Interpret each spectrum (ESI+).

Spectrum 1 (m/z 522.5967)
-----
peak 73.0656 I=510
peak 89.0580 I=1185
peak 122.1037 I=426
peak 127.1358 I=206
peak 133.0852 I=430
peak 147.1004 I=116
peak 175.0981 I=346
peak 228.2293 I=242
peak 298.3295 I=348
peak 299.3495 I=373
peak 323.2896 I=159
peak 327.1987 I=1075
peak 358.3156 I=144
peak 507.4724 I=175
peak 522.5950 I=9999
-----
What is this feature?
Best ion formula, uncertain: C36H76N+. Observed at 591 s.

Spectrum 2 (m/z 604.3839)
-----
peak 87.0426 I=1071
peak 95.0838 I=317
peak 121.0648 I=1085 [C8H9O+]
peak 177.1275 I=1207 [C12H17O+ (*Cc1cc(C)c(O)c(C(C)(C)C)c1)]
peak 180.9973 I=303
peak 207.1016 I=6410 [C12H15O3+]
peak 208.1026 I=1531
peak 219.1363 I=662
peak 263.1637 I=9999 [C16H23O3+ (*CCOC(=O)CCc1cc(C)c(O)c(C(C)(C)C)c1)]
peak 264.1664 I=3569
peak 265.1658 I=362
peak 406.3036 I=357
peak 475.2335 I=715 [C26H35O8+ (C8H19N lost)]
peak 476.2365 I=834
peak 534.0938 I=375
peak 604.3843 I=619 [precursor]
-----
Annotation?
[M+NH4]+ of C34H50O8, probably Cc1cc(CCC(=O)OCCOCCOCCOC(=O)CCc2cc(C)c(O)c(C(C)(C)C)c2)cc(C(C)(C)C)c1O. Estimated probability 0.73. Observed at 593 s.
Possible structures for C34H50O8 [M+NH4]+ (probability): Cc1cc(CCC(=O)OCCOCCOCCOC(=O)CCc2cc(C)c(O)c(C(C)(C)C)c2)cc(C(C)(C)C)c1O, p=73% | Cc1cc(O)c(C(C)(C)C)cc1CCC(=O)OCCOCCOCCOC(=O)CCc1cc(C(C)(C)C)c(O)cc1C, p=5% | other, p=22%

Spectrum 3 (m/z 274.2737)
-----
peak 56.0493 I=192 [C3H6N+]
peak 57.0697 I=2700 [C4H9+]
peak 62.0604 I=765 [C2H8NO+]
peak 70.0675 I=568
peak 102.0906 I=1186 [C5H12NO+ (C11H24O lost)]
peak 106.0849 I=2317
peak 106.1356 I=324
peak 111.0803 I=495 [C7H11O+ (C9H25NO lost)]
peak 212.2383 I=2534 [C14H30N+ (C2H6O2 lost)]
peak 213.2374 I=703
peak 232.0680 I=812
peak 256.2636 I=928 [C16H34NO+ (H2O lost)]
peak 257.2661 I=801
peak 274.2740 I=9999 [precursor]
-----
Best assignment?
C16H36NO2+; most likely C16H35NO2 as [M+H]+. No structure assigned. Estimated probability 0.77. Observed at 593 s.
Possible structures (probability): Lauryldiethanolamine, CCCCCCCCCCCCN(CCO)CCO as [M+H]+, p=10% | Palmitic acid, CCCCCCCCCCCCCCCC(=O)O as [M+NH4]+, p=8% | other, p=82%

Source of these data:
Acquired on: 6545 Q-TOF LC/MS
Run details: run type: blank; method: Agilent 6545 Q-TOF LC/MS
Study: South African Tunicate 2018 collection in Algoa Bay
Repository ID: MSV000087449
